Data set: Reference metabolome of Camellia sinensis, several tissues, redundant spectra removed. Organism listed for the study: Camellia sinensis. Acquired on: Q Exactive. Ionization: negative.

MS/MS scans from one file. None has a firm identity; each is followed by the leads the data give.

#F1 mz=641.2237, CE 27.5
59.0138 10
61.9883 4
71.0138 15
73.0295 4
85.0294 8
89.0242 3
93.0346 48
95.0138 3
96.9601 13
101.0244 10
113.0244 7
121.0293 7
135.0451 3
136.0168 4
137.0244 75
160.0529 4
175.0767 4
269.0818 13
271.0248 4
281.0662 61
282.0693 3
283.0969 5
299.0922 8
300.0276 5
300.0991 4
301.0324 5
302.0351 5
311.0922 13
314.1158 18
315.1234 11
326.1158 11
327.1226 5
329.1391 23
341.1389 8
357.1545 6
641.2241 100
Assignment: [M-H]- of C33H38O13; a weak lead is COc1cc(C2Oc3c(OC)cc(CCCO)cc3C2COC2OC(CO)C(O)C(O)C2OC(=O)c2ccc(O)cc2)ccc1O or something close to it. Confidence 0.50.
Annotated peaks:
  641.2241 C33H37O13- precursor
  341.1389 C20H21O5-
  329.1391 C19H21O5-
  326.1158 C19H18O5-•
  315.1234 C18H19O5-
  314.1158 C18H18O5-•
  311.0922 C18H15O5-
  299.0922 C17H15O5-
  269.0818 C16H13O4-
  175.0767 C11H11O2-
  137.0244 C7H5O3-
  121.0293 C7H5O2-
  113.0244 C5H5O3-
  101.0244 C4H5O3-
  93.0346 C6H5O-
  89.0242 C3H5O3-
  85.0294 C4H5O2-
  73.0295 C3H5O2-
  71.0138 C3H3O2-
  59.0138 C2H3O2-

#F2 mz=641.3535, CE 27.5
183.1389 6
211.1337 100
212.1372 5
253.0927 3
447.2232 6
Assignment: Tentative formulas, best first: C33H53O12- (score 0.81, explains 88%). If right, neutral C33H54O12, [M-H]-. Under C33H53O12-: fragment formulas: 447.2232 C21H35O10-, 211.1337 C12H19O3-, 183.1389 C11H19O2-. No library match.

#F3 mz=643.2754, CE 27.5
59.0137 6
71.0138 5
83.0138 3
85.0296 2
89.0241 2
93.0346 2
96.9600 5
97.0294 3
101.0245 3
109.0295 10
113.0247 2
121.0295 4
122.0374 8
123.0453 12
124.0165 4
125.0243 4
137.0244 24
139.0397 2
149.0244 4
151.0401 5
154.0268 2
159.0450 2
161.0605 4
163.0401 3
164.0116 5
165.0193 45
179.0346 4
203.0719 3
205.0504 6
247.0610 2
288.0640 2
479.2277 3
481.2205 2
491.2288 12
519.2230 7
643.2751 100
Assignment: Likely formula C34H44O12 ([M-H]-, ion C34H43O12-). Confidence 0.80.
Annotated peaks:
  643.2751 C34H43O12- precursor
  519.2230 C27H35O10-
  491.2288 C26H35O9-
  247.0610 C13H11O5-
  205.0504 C11H9O4-
  203.0719 C12H11O3-
  179.0346 C9H7O4-
  165.0193 C8H5O4-
  163.0401 C9H7O3-
  161.0605 C10H9O2-
  159.0450 C10H7O2-
  151.0401 C8H7O3-
  149.0244 C8H5O3-
  139.0397 C7H7O3-
  137.0244 C7H5O3-
  125.0243 C6H5O3-
  123.0453 C7H7O2-
  122.0374 C7H6O2-•
  121.0295 C7H5O2-
  113.0247 C5H5O3-
  109.0295 C6H5O2-
  101.0245 C4H5O3-
  97.0294 C5H5O2-
  93.0346 C6H5O-
  89.0241 C3H5O3-
  85.0296 C4H5O2-
  83.0138 C4H3O2-
  71.0138 C3H3O2-
  59.0137 C2H3O2-

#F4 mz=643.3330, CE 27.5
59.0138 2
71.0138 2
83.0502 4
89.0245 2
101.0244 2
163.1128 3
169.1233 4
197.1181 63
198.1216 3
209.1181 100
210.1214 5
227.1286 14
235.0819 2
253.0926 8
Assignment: Likely formula C32H52O13 ([M-H]-, ion C32H51O13-). Confidence 0.72.
Annotated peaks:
  253.0926 C9H17O8-
  227.1286 C12H19O4-
  209.1181 C12H17O3-
  197.1181 C11H17O3-
  169.1233 C10H17O2-
  83.0502 C5H7O-

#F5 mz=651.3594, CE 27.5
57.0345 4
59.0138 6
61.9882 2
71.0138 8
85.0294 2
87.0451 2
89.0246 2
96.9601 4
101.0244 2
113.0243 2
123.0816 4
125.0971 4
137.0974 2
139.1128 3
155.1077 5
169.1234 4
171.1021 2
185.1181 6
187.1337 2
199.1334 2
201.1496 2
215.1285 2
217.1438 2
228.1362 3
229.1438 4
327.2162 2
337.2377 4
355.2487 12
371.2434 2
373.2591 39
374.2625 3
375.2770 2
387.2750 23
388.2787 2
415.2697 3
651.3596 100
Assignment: Tentative composition C31H55O14-. Confidence 0.57.
Annotated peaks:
  651.3596 C31H55O14- precursor
  415.2697 C22H39O7-
  387.2750 C21H39O6-
  375.2770 C20H39O6-
  373.2591 C20H37O6-
  371.2434 C20H35O6-
  355.2487 C20H35O5-
  215.1285 C11H19O4-
  201.1496 C11H21O3-
  187.1337 C10H19O3-
  185.1181 C10H17O3-
  171.1021 C9H15O3-
  169.1234 C10H17O2-
  155.1077 C9H15O2-
  139.1128 C9H15O-
  137.0974 C9H13O-
  125.0971 C8H13O-
  123.0816 C8H11O-
  113.0243 C5H5O3-
  101.0244 C4H5O3-
  89.0246 C3H5O3-
  87.0451 C4H7O2-
  85.0294 C4H5O2-
  71.0138 C3H3O2-
  59.0138 C2H3O2-
  57.0345 C3H5O-

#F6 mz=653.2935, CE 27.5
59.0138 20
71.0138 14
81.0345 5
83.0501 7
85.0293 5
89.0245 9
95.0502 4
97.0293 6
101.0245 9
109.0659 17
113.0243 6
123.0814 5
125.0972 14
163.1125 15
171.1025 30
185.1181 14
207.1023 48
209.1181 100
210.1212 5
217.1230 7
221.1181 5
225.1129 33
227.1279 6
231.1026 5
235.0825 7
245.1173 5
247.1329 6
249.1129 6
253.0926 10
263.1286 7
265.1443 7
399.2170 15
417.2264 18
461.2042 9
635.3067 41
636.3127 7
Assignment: Low-mass fragments fit 125.0972 C8H13O-, 113.0243 C5H5O3-, 109.0659 C7H9O-, 101.0245 C4H5O3-, 97.0293 C5H5O2-, 89.0245 C3H5O3-, 83.0501 C5H7O-, 71.0138 C3H3O2-, 59.0138 C2H3O2-. No confident formula. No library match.

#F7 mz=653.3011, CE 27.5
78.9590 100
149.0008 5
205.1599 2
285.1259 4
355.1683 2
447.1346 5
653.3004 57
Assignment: Tentative composition C33H51O9P2-. Confidence 0.64.
Annotated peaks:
  653.3004 C33H51O9P2- precursor
  447.1346 C19H29O8P2-
  285.1259 C14H22O4P-
  149.0008 C4H6O4P-
  78.9590 O3P-

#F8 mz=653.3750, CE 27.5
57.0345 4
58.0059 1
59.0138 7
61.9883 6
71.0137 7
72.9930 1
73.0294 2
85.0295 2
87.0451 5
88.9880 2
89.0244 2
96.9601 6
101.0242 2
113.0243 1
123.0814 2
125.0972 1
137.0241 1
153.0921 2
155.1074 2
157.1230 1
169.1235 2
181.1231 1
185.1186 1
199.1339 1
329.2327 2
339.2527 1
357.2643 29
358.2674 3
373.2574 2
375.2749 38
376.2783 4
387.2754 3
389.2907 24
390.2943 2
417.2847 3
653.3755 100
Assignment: Low-mass fragments fit 169.1235 C10H17O2-, 101.0242 C4H5O3-, 89.0244 C3H5O3-, 87.0451 C4H7O2-, 73.0294 C3H5O2-, 71.0137 C3H3O2-, 59.0138 C2H3O2-, 57.0345 C3H5O-. No confident formula. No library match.
